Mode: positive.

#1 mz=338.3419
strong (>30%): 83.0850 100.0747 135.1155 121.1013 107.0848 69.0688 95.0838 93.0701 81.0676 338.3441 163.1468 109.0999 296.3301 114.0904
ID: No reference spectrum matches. Candidate ion formulas, none certain: C22H44NO+, score 0.76. Top candidate: [M+H]+ of C22H43NO. If C22H44NO+: fragments: 296.3301 C20H42N+, 163.1468 C12H19+, 135.1155 C10H15+, 121.1013 C9H13+, 114.0904 C6H12NO+, 109.0999 C8H13+, 107.0848 C8H11+, 100.0747 C5H10NO+, 93.0701 C7H9+, 83.0850 C6H11+, 69.0688 C5H9+. Neutral losses: C2H2O to 296.3301. RT = 10.1 min

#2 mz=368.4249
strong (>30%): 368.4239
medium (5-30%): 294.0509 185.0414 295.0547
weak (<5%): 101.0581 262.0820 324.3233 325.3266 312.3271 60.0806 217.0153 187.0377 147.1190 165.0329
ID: Tentative composition C25H54N+. A better scan would help confirm this. RT = 10.2 min

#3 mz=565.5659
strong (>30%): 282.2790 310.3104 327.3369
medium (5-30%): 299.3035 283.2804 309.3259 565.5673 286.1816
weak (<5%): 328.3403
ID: Likely N-[2-(hexadecanoylamino)ethyl]octadecanamide, CCCCCCCCCCCCCCCCCC(=O)NCCNC(=O)CCCCCCCCCCCCCCC or a close isomer (C36H72N2O2, [M+H]+). RT = 10.3 min.
Structure candidates for C36H72N2O2 [M+H]+, most likely first: N-[2-(hexadecanoylamino)ethyl]octadecanamide, CCCCCCCCCCCCCCCCCC(=O)NCCNC(=O)CCCCCCCCCCCCCCC (0.72); something else (0.28)
Fragment ions: 282.2790 C18H36NO+; 299.3035 C18H39N2O+; 309.3259 C20H41N2+; 310.3104 C20H40NO+; 327.3369 C20H43N2O+; 565.5673 C36H73N2O2+ precursor

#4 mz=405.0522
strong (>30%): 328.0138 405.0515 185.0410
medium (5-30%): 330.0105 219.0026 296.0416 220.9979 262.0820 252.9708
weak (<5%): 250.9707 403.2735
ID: C24H18ClS2+; most likely C24H18ClS2 as [M]+. No structure assigned. RT = 10.3 min.
Structure candidates for C24H18ClS2 [M]+, most likely first: Clc1ccc(Sc2ccc([S+](c3ccccc3)c3ccccc3)cc2)cc1 (in silico) (0.18); (4-chlorophenyl)-phenyl-(4-phenylsulfanylphenyl)sulfanium, Clc1ccc([S+](c2ccccc2)c2ccc(Sc3ccccc3)cc2)cc1 (0.08); something else (0.74)
Fragment ions: 185.0410 C12H9S+; 219.0026 C12H8ClS+ (loss of C12H10S); 296.0416 C18H13ClS+•; 328.0138 C18H13ClS2+•; 405.0515 C24H18ClS2+ precursor

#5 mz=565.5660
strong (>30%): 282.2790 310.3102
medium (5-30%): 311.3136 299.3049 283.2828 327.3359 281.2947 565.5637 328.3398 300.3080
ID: Likely N-[2-(hexadecanoylamino)ethyl]octadecanamide, CCCCCCCCCCCCCCCCCC(=O)NCCNC(=O)CCCCCCCCCCCCCCC or a close isomer (C36H72N2O2, [M+H]+). RT = 10.3 min.
Structure candidates for C36H72N2O2 [M+H]+, most likely first: N-[2-(hexadecanoylamino)ethyl]octadecanamide, CCCCCCCCCCCCCCCCCC(=O)NCCNC(=O)CCCCCCCCCCCCCCC (0.73); something else (0.27)
Fragment ions: 281.2947 C18H37N2+; 282.2790 C18H36NO+; 299.3049 C18H39N2O+; 310.3102 C20H40NO+; 327.3359 C20H43N2O+; 565.5637 C36H73N2O2+ precursor

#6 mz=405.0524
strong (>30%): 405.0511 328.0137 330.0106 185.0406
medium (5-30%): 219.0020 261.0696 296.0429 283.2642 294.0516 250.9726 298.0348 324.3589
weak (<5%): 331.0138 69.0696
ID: C24H18ClS2+; most likely C24H18ClS2 as [M]+. No structure assigned. RT = 10.3 min.
Structure candidates for C24H18ClS2 [M]+, most likely first: Clc1ccc(Sc2ccc([S+](c3ccccc3)c3ccccc3)cc2)cc1 (in silico) (0.18); (4-chlorophenyl)-phenyl-(4-phenylsulfanylphenyl)sulfanium, Clc1ccc([S+](c2ccccc2)c2ccc(Sc3ccccc3)cc2)cc1 (0.08); something else (0.74)
Fragment ions: 69.0696 C5H9+; 185.0406 C12H9S+; 219.0020 C12H8ClS+ (loss of C12H10S); 250.9726 C12H8ClS2+ (loss of C12H10); 296.0429 C18H13ClS+•; 328.0137 C18H13ClS2+•; 405.0511 C24H18ClS2+ precursor

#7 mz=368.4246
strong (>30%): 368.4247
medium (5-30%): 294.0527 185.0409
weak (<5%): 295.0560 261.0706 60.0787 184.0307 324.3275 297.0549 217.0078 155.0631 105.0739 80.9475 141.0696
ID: Tentative composition C25H54N+. A better scan would help confirm this. RT = 10.3 min

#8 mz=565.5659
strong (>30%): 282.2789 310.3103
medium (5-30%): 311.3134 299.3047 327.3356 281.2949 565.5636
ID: Likely N-[2-(hexadecanoylamino)ethyl]octadecanamide, CCCCCCCCCCCCCCCCCC(=O)NCCNC(=O)CCCCCCCCCCCCCCC or a close isomer (C36H72N2O2, [M+H]+). RT = 10.3 min.
Structure candidates for C36H72N2O2 [M+H]+, most likely first: N-[2-(hexadecanoylamino)ethyl]octadecanamide, CCCCCCCCCCCCCCCCCC(=O)NCCNC(=O)CCCCCCCCCCCCCCC (0.73); something else (0.27)
Fragment ions: 281.2949 C18H37N2+; 282.2789 C18H36NO+; 299.3047 C18H39N2O+; 310.3103 C20H40NO+; 327.3356 C20H43N2O+; 565.5636 C36H73N2O2+ precursor

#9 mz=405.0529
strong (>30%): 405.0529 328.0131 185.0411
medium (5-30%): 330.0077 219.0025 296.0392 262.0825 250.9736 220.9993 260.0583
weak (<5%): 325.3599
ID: C24H18ClS2+; most likely C24H18ClS2 as [M]+. No structure assigned. RT = 10.3 min.
Structure candidates for C24H18ClS2 [M]+, most likely first: Clc1ccc(Sc2ccc([S+](c3ccccc3)c3ccccc3)cc2)cc1 (in silico) (0.18); (4-chlorophenyl)-phenyl-(4-phenylsulfanylphenyl)sulfanium, Clc1ccc([S+](c2ccccc2)c2ccc(Sc3ccccc3)cc2)cc1 (0.08); something else (0.74)
Fragment ions: 185.0411 C12H9S+; 219.0025 C12H8ClS+ (loss of C12H10S); 250.9736 C12H8ClS2+ (loss of C12H10); 328.0131 C18H13ClS2+•; 405.0529 C24H18ClS2+ precursor

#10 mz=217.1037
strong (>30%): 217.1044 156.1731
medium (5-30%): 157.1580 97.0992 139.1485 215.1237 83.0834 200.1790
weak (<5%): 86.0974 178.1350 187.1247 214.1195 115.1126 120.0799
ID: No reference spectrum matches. Formula: undetermined. Small ions: 120.0799 C8H10N+. RT = 10.3 min

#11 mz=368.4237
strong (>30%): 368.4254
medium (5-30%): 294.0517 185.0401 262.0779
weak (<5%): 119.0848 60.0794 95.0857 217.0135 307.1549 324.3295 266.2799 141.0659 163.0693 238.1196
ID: Tentative composition C25H54N+. A better scan would help confirm this. RT = 10.4 min

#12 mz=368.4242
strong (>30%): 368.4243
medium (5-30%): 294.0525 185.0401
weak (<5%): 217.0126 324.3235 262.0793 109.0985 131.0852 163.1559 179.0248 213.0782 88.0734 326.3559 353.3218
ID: Tentative composition C25H54N+. A better scan would help confirm this. RT = 10.4 min

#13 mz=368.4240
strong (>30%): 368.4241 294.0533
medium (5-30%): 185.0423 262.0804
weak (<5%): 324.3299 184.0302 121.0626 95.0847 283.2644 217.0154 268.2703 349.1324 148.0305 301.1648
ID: Tentative composition C25H54N+. A better scan would help confirm this. RT = 10.4 min

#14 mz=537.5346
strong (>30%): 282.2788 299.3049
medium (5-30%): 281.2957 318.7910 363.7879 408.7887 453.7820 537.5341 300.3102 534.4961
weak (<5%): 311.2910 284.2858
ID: C34H69N2O2+; most likely C34H68N2O2 as [M+H]+. No structure assigned. A better scan would help confirm this. RT = 10.5 min.
Structure candidates for C34H68N2O2 [M+H]+, most likely first: N-[2-(hexadecanoylamino)ethyl]hexadecanamide, CCCCCCCCCCCCCCCC(=O)NCCNC(=O)CCCCCCCCCCCCCCC (0.31); 2-hexyl-N-[2-(2-hexyldecanoylamino)ethyl]decanamide, CCCCCCCCC(CCCCCC)C(=O)NCCNC(=O)C(CCCCCC)CCCCCCCC (0.03); something else (0.66)
Fragment ions: 281.2957 C18H37N2+; 282.2788 C18H36NO+; 299.3049 C18H39N2O+; 537.5341 C34H69N2O2+ precursor

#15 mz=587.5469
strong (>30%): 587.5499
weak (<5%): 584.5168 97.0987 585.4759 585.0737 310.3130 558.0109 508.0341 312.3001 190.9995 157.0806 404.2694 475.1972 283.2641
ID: The ion is C36H72N2NaO2+. Another ion of the same compound would help confirm this. RT = 10.5 min

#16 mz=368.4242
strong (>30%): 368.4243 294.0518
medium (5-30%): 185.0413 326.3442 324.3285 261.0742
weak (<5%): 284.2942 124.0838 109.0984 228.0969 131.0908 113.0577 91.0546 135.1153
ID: Tentative composition C25H54N+. A better scan would help confirm this. RT = 10.5 min

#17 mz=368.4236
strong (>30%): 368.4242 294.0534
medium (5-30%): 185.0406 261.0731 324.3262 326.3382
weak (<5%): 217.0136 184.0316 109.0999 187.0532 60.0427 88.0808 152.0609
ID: Tentative composition C25H54N+. A better scan would help confirm this. RT = 10.6 min

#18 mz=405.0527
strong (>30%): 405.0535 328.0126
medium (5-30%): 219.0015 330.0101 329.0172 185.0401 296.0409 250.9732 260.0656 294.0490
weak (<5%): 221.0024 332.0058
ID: C24H18ClS2+; most likely C24H18ClS2 as [M]+. No structure assigned. RT = 10.6 min.
Structure candidates for C24H18ClS2 [M]+, most likely first: Clc1ccc(Sc2ccc([S+](c3ccccc3)c3ccccc3)cc2)cc1 (in silico) (0.18); (4-chlorophenyl)-phenyl-(4-phenylsulfanylphenyl)sulfanium, Clc1ccc([S+](c2ccccc2)c2ccc(Sc3ccccc3)cc2)cc1 (0.08); something else (0.74)
Fragment ions: 185.0401 C12H9S+; 219.0015 C12H8ClS+ (loss of C12H10S); 250.9732 C12H8ClS2+ (loss of C12H10); 296.0409 C18H13ClS+•; 328.0126 C18H13ClS2+•; 405.0535 C24H18ClS2+ precursor

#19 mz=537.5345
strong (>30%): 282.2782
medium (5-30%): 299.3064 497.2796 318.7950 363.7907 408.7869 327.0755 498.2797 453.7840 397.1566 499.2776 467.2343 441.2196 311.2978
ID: C34H69N2O2+; most likely C34H68N2O2 as [M+H]+. No structure assigned. RT = 10.6 min.
Structure candidates for C34H68N2O2 [M+H]+, most likely first: N-[2-(hexadecanoylamino)ethyl]hexadecanamide, CCCCCCCCCCCCCCCC(=O)NCCNC(=O)CCCCCCCCCCCCCCC (0.38); 2-hexyl-N-[2-(2-hexyldecanoylamino)ethyl]decanamide, CCCCCCCCC(CCCCCC)C(=O)NCCNC(=O)C(CCCCCC)CCCCCCCC (0.04); something else (0.58)
Fragment ions: 282.2782 C18H36NO+; 299.3064 C18H39N2O+

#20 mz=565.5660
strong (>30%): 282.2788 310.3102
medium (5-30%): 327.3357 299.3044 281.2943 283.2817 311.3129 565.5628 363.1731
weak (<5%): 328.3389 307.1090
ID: Likely N-[2-(hexadecanoylamino)ethyl]octadecanamide, CCCCCCCCCCCCCCCCCC(=O)NCCNC(=O)CCCCCCCCCCCCCCC or a close isomer (C36H72N2O2, [M+H]+). RT = 10.6 min.
Structure candidates for C36H72N2O2 [M+H]+, most likely first: N-[2-(hexadecanoylamino)ethyl]octadecanamide, CCCCCCCCCCCCCCCCCC(=O)NCCNC(=O)CCCCCCCCCCCCCCC (0.72); something else (0.28)
Fragment ions: 281.2943 C18H37N2+; 282.2788 C18H36NO+; 299.3044 C18H39N2O+; 310.3102 C20H40NO+; 327.3357 C20H43N2O+; 565.5628 C36H73N2O2+ precursor

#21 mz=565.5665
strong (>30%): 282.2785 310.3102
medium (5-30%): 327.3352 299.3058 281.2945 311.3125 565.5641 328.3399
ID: Likely N-[2-(hexadecanoylamino)ethyl]octadecanamide, CCCCCCCCCCCCCCCCCC(=O)NCCNC(=O)CCCCCCCCCCCCCCC or a close isomer (C36H72N2O2, [M+H]+). RT = 10.6 min.
Structure candidates for C36H72N2O2 [M+H]+, most likely first: N-[2-(hexadecanoylamino)ethyl]octadecanamide, CCCCCCCCCCCCCCCCCC(=O)NCCNC(=O)CCCCCCCCCCCCCCC (0.72); something else (0.28)
Fragment ions: 281.2945 C18H37N2+; 282.2785 C18H36NO+; 299.3058 C18H39N2O+; 310.3102 C20H40NO+; 327.3352 C20H43N2O+; 565.5641 C36H73N2O2+ precursor

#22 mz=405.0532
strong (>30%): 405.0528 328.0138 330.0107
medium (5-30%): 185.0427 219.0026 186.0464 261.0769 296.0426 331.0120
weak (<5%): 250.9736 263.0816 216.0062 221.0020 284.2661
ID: C24H18ClS2+; most likely C24H18ClS2 as [M]+. No structure assigned. RT = 10.7 min.
Structure candidates for C24H18ClS2 [M]+, most likely first: Clc1ccc(Sc2ccc([S+](c3ccccc3)c3ccccc3)cc2)cc1 (in silico) (0.18); (4-chlorophenyl)-phenyl-(4-phenylsulfanylphenyl)sulfanium, Clc1ccc([S+](c2ccccc2)c2ccc(Sc3ccccc3)cc2)cc1 (0.08); something else (0.74)
Fragment ions: 219.0026 C12H8ClS+ (loss of C12H10S); 250.9736 C12H8ClS2+ (loss of C12H10); 296.0426 C18H13ClS+•; 328.0138 C18H13ClS2+•; 405.0528 C24H18ClS2+ precursor

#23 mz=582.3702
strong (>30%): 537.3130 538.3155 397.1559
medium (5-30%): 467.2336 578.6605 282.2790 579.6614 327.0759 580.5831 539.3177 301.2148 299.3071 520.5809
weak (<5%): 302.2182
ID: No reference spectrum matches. Candidate ion formulas, none certain: C35H53NO4P+, score 0.13. Neutral losses: C2H7N to 537.3130. RT = 10.7 min

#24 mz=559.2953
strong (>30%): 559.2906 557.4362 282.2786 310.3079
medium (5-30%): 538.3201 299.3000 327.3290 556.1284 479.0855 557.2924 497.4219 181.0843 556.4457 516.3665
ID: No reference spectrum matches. Formula: undetermined. RT = 10.7 min

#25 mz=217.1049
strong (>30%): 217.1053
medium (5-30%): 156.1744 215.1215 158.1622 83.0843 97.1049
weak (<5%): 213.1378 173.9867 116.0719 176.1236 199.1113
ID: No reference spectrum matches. Formula: undetermined. Small ions: 83.0843 C6H11+. RT = 10.8 min

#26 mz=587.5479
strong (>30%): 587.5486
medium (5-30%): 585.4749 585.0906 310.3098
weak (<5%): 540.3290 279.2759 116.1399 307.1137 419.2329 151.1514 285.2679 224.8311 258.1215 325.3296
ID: Tentative composition C36H72N2NaO2+. Another ion of the same compound would help confirm this. RT = 10.8 min

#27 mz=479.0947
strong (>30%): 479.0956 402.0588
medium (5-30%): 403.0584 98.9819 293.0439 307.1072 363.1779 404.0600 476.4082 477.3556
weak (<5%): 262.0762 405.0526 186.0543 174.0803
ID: The ion is C30H23S3+. A better scan would help confirm this. RT = 10.8 min

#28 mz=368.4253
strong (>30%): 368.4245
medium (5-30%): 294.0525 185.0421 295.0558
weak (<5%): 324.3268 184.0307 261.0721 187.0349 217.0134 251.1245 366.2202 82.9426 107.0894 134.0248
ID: Tentative composition C25H54N+. A better scan would help confirm this. RT = 10.8 min

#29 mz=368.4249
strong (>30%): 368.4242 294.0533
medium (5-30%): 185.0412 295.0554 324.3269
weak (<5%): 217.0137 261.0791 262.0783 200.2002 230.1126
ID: Tentative composition C25H54N+. A better scan would help confirm this. RT = 10.8 min

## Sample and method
Source: Pseudomonas aeruginosa
Acquired on: impact
Preparation in this study: Cultures extracted with 1:1 ethyl acetate/methanol, dried, resuspended in methanol with glycocholic acid, diluted 10-fold. Bruker Maxis II qTOF, Agilent UPLC, Kinetex C18, 9 min water-acetonitrile gradient with 0.1% formic acid, positive mode data-dependent MS/MS.
Strain: PAO1
Time: 72 h
Medium: SCFM1
Title: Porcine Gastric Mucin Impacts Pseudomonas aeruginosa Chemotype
Keywords: mucin, porcine gastric mucin, artificial sputum medium, ASM
